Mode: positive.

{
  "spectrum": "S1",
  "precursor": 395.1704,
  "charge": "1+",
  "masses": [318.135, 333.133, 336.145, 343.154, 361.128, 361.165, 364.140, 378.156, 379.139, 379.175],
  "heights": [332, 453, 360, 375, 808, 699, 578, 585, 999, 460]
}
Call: The ion is C20H27O8+. A better scan would help confirm this. RT 5.2 min.

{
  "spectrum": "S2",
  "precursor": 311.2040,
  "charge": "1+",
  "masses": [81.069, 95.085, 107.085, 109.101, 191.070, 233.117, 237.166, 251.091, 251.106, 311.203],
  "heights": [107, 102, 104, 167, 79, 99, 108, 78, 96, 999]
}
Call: Candidate ion formulas, none certain: C18H31O2S+ (score 0.41, explains 66%). Fragments with one fitting formula: 109.101 C8H13+, 107.085 C8H11+, 95.085 C7H11+, 81.069 C6H9+. RT 5.5 min.

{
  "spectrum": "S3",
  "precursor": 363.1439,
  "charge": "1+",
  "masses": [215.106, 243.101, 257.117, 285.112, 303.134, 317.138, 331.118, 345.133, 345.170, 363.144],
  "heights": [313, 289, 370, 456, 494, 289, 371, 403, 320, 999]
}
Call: Ion C19H23O7+, likely [M+H]+ of C19H22O7; structure open. RT 6.0 min.
Fragment ions: 363.144 precursor | 345.133 C19H21O6+ | 331.118 C18H19O6+ | 317.138 C18H21O5+ | 285.112 C17H17O4+ | 257.117 C16H17O3+ | 243.101 C15H15O3+ | 215.106 C14H15O2+
Possible structures for C19H22O7 [M+H]+ (probability): COC(=O)CC1OC(=O)C=C2C3(C)CCCC4(C)C(=O)OC(C43)C3OC213: 0.10 | Nagilactone C, CC(C)c1oc(=O)cc2c1C(O)C1OC(=O)C3(C)C(O)C4OC4C2(C)C13: 0.10 | CC1C(=O)OC2CC34C5OC(=O)C3(OC3OC(=O)C(C)C34C(C)C5C)C21: 0.07 | not listed: 0.73

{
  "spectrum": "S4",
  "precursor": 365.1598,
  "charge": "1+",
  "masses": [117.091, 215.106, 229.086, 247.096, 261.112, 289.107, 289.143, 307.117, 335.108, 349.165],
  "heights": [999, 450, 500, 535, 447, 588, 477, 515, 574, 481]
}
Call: Ion C19H25O7+, likely [M+H]+ of C19H24O7; structure open. RT 6.0 min.
Fragment ions: 307.117 C16H19O6+ | 289.143 C17H21O4+ | 289.107 C16H17O5+ | 261.112 C15H17O4+ | 247.096 C14H15O4+ | 229.086 C14H13O3+ | 215.106 C14H15O2+ | 117.091 C6H13O2+

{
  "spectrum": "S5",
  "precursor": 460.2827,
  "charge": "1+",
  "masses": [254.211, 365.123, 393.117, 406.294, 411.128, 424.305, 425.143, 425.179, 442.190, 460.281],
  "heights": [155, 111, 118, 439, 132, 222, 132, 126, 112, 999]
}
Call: Precursor loses HCl to 424.305. RT 6.1 min.

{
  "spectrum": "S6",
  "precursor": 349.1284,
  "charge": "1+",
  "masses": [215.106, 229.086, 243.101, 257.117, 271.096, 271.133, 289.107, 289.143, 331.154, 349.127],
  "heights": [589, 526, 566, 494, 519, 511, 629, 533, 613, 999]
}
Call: Best ion formula, uncertain: C18H21O7+. RT 6.1 min.
Fragment ions: 349.127 precursor | 289.107 C16H17O5+ | 271.133 C17H19O3+ | 271.096 C16H15O4+ | 257.117 C16H17O3+ | 243.101 C15H15O3+ | 229.086 C14H13O3+ | 215.106 C14H15O2+

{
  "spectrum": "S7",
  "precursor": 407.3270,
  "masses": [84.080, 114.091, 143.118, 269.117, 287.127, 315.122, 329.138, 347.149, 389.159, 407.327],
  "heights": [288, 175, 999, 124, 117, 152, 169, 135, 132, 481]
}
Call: Best ion formula, uncertain: C24H43N2O3+. This spectrum alone may not be enough to confirm it. RT 6.2 min.

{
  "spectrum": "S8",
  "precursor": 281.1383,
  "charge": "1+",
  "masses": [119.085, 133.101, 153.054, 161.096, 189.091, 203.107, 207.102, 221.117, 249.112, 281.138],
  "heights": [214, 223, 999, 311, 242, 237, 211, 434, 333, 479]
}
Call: Ion C15H21O5+, likely [M+H]+ of C15H20O5; structure open. A better scan would help confirm this. RT 7.6 min.
Fragment ions: 281.138 precursor | 249.112 C14H17O4+ | 221.117 C13H17O3+ | 207.102 C12H15O3+ | 203.107 C13H15O2+ | 189.091 C12H13O2+ | 161.096 C11H13O+ | 153.054 C8H9O3+ | 133.101 C10H13+ | 119.085 C9H11+

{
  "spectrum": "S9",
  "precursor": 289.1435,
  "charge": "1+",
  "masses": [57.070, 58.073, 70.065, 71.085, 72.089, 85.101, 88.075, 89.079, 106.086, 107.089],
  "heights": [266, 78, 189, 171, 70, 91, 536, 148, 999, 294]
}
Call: Fragments with one fitting formula: 106.086 C4H12NO2+, 88.075 C4H10NO+, 85.101 C6H13+, 71.085 C5H11+, 70.065 C4H8N+, 57.070 C4H9+. RT 7.7 min.

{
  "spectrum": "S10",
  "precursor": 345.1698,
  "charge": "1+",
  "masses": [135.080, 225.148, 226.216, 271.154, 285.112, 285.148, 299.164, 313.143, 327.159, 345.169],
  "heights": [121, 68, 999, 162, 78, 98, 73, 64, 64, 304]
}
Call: The ion is C20H25O5+. Much of the strong signal is not assigned to this ion. RT 7.7 min.

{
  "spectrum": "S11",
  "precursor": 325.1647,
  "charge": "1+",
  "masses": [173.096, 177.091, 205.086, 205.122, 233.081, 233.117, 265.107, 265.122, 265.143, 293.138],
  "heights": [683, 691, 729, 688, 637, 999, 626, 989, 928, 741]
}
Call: Best ion formula, uncertain: C17H25O6+. RT 7.8 min.
Fragment ions: 293.138 C16H21O5+ | 265.143 C15H21O4+ | 265.107 C14H17O5+ | 233.117 C14H17O3+ | 205.122 C13H17O2+ | 205.086 C12H13O3+ | 177.091 C11H13O2+ | 173.096 C12H13O+

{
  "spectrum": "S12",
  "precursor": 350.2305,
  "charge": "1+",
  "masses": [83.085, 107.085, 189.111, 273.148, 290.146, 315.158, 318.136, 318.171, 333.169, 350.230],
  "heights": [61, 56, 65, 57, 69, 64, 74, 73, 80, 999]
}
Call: The ion is C18H33NNaO4+. Another ion of the same compound would help confirm this. RT 8.6 min.

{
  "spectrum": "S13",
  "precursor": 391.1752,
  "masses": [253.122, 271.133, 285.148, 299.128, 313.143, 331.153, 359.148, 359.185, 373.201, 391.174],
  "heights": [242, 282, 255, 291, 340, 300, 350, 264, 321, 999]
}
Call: Ion C21H27O7+, likely [M+H]+ of C21H26O7; structure open. RT 8.7 min.
Fragment ions: 391.174 precursor | 359.148 C20H23O6+ | 331.153 C19H23O5+ | 313.143 C19H21O4+ | 299.128 C18H19O4+ | 285.148 C18H21O3+ | 271.133 C17H19O3+ | 253.122 C17H17O2+

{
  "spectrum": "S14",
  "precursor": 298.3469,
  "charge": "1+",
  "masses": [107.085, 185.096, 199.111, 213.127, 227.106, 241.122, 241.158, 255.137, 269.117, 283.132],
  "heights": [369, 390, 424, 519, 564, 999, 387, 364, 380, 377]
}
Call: Best ion formula, uncertain: C20H44N+. Much of the strong signal is not assigned to this ion. RT 9.0 min.

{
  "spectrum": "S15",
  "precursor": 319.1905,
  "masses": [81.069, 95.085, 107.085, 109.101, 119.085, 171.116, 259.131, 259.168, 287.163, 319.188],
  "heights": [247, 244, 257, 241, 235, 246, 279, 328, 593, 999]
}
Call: The ion is C19H27O4+. RT 9.8 min.
Fragment ions: 319.188 precursor | 259.168 C17H23O2+ | 259.131 C16H19O3+ | 171.116 C13H15+ | 119.085 C9H11+ | 109.101 C8H13+ | 107.085 C8H11+ | 95.085 C7H11+ | 81.069 C6H9+

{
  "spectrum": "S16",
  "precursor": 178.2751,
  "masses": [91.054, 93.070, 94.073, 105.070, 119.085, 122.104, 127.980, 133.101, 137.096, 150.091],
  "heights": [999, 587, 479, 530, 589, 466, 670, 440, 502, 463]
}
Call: No annotation. RT 10.1 min.

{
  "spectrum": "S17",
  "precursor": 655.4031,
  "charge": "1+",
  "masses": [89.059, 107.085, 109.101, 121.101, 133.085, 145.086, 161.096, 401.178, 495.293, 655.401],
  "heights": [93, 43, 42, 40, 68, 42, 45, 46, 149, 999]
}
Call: Candidate ion formulas, none certain: C33H60NaO11+ (score 0.47, explains 88%). Fragments with one fitting formula: 145.086 C7H13O3+, 133.085 C6H13O3+, 121.101 C9H13+, 109.101 C8H13+, 107.085 C8H11+, 89.059 C4H9O2+. RT 10.4 min.

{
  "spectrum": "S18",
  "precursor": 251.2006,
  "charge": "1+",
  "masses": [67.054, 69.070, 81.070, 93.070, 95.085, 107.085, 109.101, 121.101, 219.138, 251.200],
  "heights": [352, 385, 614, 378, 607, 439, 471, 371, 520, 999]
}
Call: Ion C16H27O2+, likely [M+H]+ of C16H26O2; structure open. RT 10.5 min.
Fragment ions: 251.200 precursor | 121.101 C9H13+ | 109.101 C8H13+ | 107.085 C8H11+ | 95.085 C7H11+ | 93.070 C7H9+ | 81.070 C6H9+ | 69.070 C5H9+ | 67.054 C5H7+

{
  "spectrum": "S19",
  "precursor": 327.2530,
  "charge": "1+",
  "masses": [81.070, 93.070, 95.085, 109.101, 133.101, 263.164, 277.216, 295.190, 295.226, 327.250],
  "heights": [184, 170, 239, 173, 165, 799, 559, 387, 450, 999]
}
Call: Precursor loses CH4O to 295.226. Fragments with one fitting formula: 109.101 C8H13+, 95.085 C7H11+, 93.070 C7H9+, 81.070 C6H9+. RT 10.5 min.

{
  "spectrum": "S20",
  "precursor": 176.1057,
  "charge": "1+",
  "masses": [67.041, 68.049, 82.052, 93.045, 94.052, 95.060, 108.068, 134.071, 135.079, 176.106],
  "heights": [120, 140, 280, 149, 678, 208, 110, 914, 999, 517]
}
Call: Fragments with one fitting formula: 134.071 C7H8N3+, 68.049 C4H6N+. RT 10.5 min.

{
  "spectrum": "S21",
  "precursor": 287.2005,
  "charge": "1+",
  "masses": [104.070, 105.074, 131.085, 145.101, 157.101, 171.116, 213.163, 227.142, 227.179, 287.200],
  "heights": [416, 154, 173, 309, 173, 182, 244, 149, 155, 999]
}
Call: The ion is C19H27O2+. RT 10.5 min.
Fragment ions: 287.200 precursor | 227.179 C17H23+ | 227.142 C16H19O+ | 213.163 C16H21+ | 171.116 C13H15+ | 157.101 C12H13+ | 145.101 C11H13+ | 131.085 C10H11+

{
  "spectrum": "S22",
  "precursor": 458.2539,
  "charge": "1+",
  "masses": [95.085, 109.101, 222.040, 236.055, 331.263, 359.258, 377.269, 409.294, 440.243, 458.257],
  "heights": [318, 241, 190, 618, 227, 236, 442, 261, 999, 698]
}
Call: Precursor loses H2O to 440.243. Fragments with one fitting formula: 109.101 C8H13+, 95.085 C7H11+. RT 10.7 min.

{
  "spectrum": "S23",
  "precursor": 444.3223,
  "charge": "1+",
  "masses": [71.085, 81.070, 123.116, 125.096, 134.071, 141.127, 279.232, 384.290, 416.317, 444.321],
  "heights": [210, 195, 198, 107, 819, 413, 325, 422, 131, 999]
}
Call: Candidate ion formulas, none certain: C26H42N3O3+ (score 0.63, explains 88%). If right, neutral C26H41N3O3, [M+H]+. If C26H42N3O3+: main product ions: 384.290 C25H38NO2+, 279.232 C18H31O2+, 141.127 C9H17O+, 134.071 C7H8N3+, 125.096 C8H13O+, 123.116 C9H15+, 81.070 C6H9+, 71.085 C5H11+. RT 11.0 min.

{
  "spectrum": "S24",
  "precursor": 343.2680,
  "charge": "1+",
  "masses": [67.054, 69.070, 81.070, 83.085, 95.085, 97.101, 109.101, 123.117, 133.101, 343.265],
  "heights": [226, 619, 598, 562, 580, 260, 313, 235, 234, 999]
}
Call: Best ion formula, uncertain: C20H39O2S+. RT 11.4 min.
Fragment ions: 343.265 precursor | 133.101 C10H13+ | 123.117 C9H15+ | 109.101 C8H13+ | 97.101 C7H13+ | 95.085 C7H11+ | 83.085 C6H11+ | 81.070 C6H9+ | 69.070 C5H9+ | 67.054 C5H7+

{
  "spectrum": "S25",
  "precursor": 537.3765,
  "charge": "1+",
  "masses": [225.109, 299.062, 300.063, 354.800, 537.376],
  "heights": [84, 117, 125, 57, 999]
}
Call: The ion is C29H54NaO7+. Another ion of the same compound would help confirm this. RT 12.6 min.

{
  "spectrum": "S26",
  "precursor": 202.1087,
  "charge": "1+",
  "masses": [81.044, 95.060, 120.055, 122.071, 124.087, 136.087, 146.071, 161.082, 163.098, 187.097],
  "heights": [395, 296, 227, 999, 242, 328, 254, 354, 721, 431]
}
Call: The ion is C10H12N5+. A better scan would help confirm this. RT 12.6 min.
Fragment ions: 163.098 C8H11N4+ | 161.082 C8H9N4+ | 146.071 C8H8N3+ | 136.087 C7H10N3+ | 124.087 C6H10N3+ | 122.071 C6H8N3+ | 120.055 C6H6N3+ | 95.060 C5H7N2+ | 81.044 C4H5N2+

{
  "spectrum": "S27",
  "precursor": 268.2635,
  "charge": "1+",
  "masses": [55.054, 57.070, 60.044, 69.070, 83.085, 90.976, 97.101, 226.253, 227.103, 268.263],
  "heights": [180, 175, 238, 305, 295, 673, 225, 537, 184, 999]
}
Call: Best ion formula, uncertain: C17H34NO+. RT 12.7 min.
Fragment ions: 268.263 precursor | 226.253 C15H32N+ | 97.101 C7H13+ | 83.085 C6H11+ | 69.070 C5H9+ | 60.044 C2H6NO+ | 57.070 C4H9+ | 55.054 C4H7+
Possible structures for C17H33NO [M+H]+ (probability): N-[(E)-pentadec-2-enyl]acetamide, CCCCCCCCCCCCC=CCNC(C)=O: 0.20 | not listed: 0.80

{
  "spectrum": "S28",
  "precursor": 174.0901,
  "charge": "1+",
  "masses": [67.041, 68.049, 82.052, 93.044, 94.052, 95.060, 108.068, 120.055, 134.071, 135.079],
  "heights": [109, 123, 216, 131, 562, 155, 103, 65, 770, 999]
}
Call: Fragments with one fitting formula: 134.071 C7H8N3+, 120.055 C6H6N3+, 68.049 C4H6N+. RT 13.0 min.

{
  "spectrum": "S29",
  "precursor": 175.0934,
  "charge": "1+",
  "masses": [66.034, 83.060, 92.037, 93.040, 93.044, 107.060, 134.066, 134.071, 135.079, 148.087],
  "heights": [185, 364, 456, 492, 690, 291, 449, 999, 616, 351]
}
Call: Fragments with one fitting formula: 107.060 C6H7N2+, 93.044 C5H5N2+, 83.060 C4H7N2+, 66.034 C4H4N+. RT 13.0 min.

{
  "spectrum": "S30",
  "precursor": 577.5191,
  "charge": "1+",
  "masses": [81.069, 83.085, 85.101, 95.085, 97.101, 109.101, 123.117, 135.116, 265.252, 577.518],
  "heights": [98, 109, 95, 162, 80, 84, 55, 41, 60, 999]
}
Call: Ion C37H69O4+, likely [M+H-H2O]+ of C37H70O5; structure open. RT 13.4 min.
Fragment ions: 577.518 precursor | 265.252 C18H33O+ | 135.116 C10H15+ | 123.117 C9H15+ | 109.101 C8H13+ | 97.101 C7H13+ | 95.085 C7H11+ | 85.101 C6H13+ | 83.085 C6H11+ | 81.069 C6H9+

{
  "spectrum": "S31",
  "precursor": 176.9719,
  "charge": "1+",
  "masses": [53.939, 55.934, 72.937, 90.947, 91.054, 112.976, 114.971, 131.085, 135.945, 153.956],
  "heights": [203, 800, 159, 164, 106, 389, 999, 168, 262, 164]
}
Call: Likely inorganic or metal-containing ion. RT 14.2 min.

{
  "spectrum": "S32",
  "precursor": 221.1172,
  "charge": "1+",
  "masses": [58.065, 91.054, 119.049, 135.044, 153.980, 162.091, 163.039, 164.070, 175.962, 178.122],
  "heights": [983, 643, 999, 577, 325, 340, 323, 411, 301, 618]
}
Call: Fragments with one fitting formula: 91.054 C7H7+, 58.065 C3H8N+. RT 14.9 min.

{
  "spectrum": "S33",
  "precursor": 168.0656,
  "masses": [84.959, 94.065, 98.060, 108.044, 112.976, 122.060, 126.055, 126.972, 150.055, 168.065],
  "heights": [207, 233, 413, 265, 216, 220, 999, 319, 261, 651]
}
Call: Ion C8H10NO3+, likely [M+H]+ of C8H9NO3; structure open. RT 15.6 min.
Fragment ions: 168.065 precursor | 150.055 C8H8NO2+ | 126.055 C6H8NO2+ | 122.060 C7H8NO+ | 108.044 C6H6NO+ | 98.060 C5H8NO+ | 94.065 C6H8N+

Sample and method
Mass spectrometer: Orbitrap Fusion Lumos
Sample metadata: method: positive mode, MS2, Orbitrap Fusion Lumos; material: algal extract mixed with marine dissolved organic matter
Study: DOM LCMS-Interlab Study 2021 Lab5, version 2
